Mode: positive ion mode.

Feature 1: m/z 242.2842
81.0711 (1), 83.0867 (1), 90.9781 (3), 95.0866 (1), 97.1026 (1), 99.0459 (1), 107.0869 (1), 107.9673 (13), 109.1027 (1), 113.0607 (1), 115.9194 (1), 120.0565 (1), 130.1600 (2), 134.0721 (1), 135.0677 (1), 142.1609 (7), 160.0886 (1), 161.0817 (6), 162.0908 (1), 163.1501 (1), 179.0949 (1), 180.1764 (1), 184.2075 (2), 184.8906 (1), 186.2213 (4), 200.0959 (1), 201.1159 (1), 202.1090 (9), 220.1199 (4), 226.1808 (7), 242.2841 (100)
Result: The ion is C16H36N+. Retention time: 7.5 min.

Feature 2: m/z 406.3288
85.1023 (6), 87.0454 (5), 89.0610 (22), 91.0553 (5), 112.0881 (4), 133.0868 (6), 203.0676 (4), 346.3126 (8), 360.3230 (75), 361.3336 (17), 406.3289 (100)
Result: [M+Na]+ of C23H45NO3; a weak lead is 4-hydroxy-1-octadecylpyrrolidine-2-carboxylic acid, CCCCCCCCCCCCCCCCCCN1CC(O)CC1C(=O)O or something close to it. Estimated probability 0.57. Retention time: 7.5 min.
Assigned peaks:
91.0553 C7H7+
360.3230 C22H43NNaO+ (loss of CH2O2)
406.3289 C23H45NNaO3+ precursor

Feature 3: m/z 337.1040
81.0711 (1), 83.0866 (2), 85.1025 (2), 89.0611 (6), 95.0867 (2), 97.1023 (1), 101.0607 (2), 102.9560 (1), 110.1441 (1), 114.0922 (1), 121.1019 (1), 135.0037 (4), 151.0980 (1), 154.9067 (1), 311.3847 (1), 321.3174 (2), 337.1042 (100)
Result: Tentative composition C18H18NaO5+. A better scan would help confirm this. Retention time: 7.6 min.

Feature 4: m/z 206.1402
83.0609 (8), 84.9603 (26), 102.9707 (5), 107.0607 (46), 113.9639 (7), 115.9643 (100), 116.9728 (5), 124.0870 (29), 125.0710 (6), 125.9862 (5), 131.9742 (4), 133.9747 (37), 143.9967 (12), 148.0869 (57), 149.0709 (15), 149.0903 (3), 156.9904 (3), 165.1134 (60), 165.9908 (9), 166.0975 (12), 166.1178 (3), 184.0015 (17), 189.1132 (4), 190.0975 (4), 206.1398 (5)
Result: The ion is C10H16N5+. A better scan would help confirm this. Retention time: 7.8 min.

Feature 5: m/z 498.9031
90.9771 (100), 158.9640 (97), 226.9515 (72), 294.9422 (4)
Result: Reads as salt cluster ion (C7H3O10F6Na6+). Estimated probability 0.96. Retention time: 7.6 min.

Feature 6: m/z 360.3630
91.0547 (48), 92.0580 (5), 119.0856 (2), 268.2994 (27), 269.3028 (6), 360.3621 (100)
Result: [M]+ of C25H46N; probably Cetalkonium, CCCCCCCCCCCCCCCC[N+](C)(C)Cc1ccccc1 or a near isomer. Estimated probability 0.80. Retention time: 7.8 min.
Assigned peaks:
91.0547 C7H7+
119.0856 C9H11+
268.2994 C18H38N+ (loss of C7H8)
360.3621 C25H46N+ precursor
Chance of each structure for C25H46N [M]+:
Cetalkonium, CCCCCCCCCCCCCCCC[N+](C)(C)Cc1ccccc1 80%
not listed 20%

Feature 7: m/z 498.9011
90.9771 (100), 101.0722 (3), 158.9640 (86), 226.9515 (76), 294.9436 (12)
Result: Reads as salt cluster ion (C7H3O10F6Na6+). Estimated probability 0.96. Retention time: 7.4 min.

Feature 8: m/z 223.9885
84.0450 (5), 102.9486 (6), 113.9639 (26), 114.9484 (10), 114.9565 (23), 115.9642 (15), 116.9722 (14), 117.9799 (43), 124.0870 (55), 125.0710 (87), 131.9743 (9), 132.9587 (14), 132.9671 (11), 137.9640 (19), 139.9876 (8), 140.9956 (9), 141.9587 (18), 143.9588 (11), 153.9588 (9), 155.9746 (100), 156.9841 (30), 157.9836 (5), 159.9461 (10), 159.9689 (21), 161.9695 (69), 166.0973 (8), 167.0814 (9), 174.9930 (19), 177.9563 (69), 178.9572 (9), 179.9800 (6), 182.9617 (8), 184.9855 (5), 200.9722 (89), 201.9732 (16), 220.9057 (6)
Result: Reads as inorganic or metal-containing ion. Estimated probability 0.80. Retention time: 7.8 min.

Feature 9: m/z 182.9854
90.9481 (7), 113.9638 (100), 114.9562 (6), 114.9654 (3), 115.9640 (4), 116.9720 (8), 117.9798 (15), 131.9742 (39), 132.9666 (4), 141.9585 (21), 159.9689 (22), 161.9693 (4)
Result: Reads as inorganic or metal-containing ion. Estimated probability 0.80. Retention time: 7.8 min.

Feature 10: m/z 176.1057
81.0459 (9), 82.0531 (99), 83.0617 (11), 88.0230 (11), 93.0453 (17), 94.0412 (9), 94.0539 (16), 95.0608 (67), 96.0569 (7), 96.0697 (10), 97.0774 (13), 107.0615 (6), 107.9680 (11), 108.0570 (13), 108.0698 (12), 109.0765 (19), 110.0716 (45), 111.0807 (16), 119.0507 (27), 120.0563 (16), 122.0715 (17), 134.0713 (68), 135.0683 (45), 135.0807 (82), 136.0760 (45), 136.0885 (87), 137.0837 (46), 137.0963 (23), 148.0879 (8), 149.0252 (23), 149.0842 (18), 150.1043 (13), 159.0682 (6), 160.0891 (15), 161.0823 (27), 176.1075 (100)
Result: Small ions: 161.0823 C8H9N4+, 137.0963 C9H13O+, 136.0760 C8H10NO+, 135.0807 C9H11O+, 134.0713 C7H8N3+, 122.0715 C6H8N3+, 111.0807 C7H11O+, 110.0716 C5H8N3+, 109.0765 C6H9N2+. Retention time: 7.7 min.

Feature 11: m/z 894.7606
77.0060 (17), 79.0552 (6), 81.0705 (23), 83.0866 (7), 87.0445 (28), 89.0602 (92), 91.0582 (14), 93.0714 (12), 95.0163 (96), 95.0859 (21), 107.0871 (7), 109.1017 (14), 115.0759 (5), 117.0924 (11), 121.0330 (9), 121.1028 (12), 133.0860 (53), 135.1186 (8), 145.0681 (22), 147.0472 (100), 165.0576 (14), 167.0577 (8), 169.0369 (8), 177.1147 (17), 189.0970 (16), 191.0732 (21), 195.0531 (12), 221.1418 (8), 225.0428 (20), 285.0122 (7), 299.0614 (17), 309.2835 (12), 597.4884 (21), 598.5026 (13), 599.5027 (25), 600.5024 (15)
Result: Small ions: 133.0860 C6H13O3+, 115.0759 C6H11O2+, 109.1017 C8H13+, 95.0859 C7H11+, 89.0602 C4H9O2+, 87.0445 C4H7O2+, 81.0705 C6H9+. Retention time: 7.7 min.

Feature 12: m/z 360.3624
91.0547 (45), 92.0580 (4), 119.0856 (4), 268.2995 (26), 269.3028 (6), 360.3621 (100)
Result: [M]+ of C25H46N; probably Cetalkonium, CCCCCCCCCCCCCCCC[N+](C)(C)Cc1ccccc1 or a near isomer. Likely class: Benzene and substituted derivatives. Estimated probability 0.80. Retention time: 7.7 min.
Assigned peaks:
91.0547 C7H7+
119.0856 C9H11+
268.2995 C18H38N+ (loss of C7H8)
360.3621 C25H46N+ precursor
Chance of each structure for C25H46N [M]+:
Cetalkonium, CCCCCCCCCCCCCCCC[N+](C)(C)Cc1ccccc1 80%
not listed 20%

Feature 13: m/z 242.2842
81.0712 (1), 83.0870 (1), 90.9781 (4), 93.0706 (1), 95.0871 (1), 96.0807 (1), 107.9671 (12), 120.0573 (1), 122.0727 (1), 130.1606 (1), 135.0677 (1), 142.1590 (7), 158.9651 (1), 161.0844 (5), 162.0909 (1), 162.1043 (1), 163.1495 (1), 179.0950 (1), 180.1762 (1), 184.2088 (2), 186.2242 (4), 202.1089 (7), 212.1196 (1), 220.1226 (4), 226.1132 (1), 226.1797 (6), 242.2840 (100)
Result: The ion is C16H36N+. Retention time: 7.7 min.

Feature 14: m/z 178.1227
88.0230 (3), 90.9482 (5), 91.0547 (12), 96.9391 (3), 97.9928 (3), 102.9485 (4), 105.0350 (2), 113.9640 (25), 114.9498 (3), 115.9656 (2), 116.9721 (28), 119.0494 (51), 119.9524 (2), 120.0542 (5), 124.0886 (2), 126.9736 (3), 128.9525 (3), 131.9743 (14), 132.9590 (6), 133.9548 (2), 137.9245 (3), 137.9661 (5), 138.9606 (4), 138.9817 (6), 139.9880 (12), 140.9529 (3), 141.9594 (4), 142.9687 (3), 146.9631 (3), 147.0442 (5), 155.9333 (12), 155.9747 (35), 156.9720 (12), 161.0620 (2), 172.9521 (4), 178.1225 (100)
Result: Tentative composition C11H16NO+. Retention time: 7.8 min.

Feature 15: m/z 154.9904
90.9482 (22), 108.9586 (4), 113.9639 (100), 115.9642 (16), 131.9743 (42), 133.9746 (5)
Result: Reads as inorganic or metal-containing ion. Estimated probability 0.80. Retention time: 7.8 min.

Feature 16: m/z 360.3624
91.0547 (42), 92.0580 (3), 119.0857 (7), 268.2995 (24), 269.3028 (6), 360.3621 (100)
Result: [M]+ of C25H46N; probably Cetalkonium, CCCCCCCCCCCCCCCC[N+](C)(C)Cc1ccccc1 or a near isomer. Estimated probability 0.79. Retention time: 7.6 min.
Assigned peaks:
91.0547 C7H7+
119.0857 C9H11+
268.2995 C18H38N+ (loss of C7H8)
360.3621 C25H46N+ precursor
Chance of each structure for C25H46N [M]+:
Cetalkonium, CCCCCCCCCCCCCCCC[N+](C)(C)Cc1ccccc1 79%
not listed 21%

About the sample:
Source given for the study: environmental samples
Acquired on: Q-Exactive
Preparation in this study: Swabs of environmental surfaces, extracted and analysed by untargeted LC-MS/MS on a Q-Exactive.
Setting: human habitat
Material: environmental swab
Title: MS Human Habitat Group 2
MassIVE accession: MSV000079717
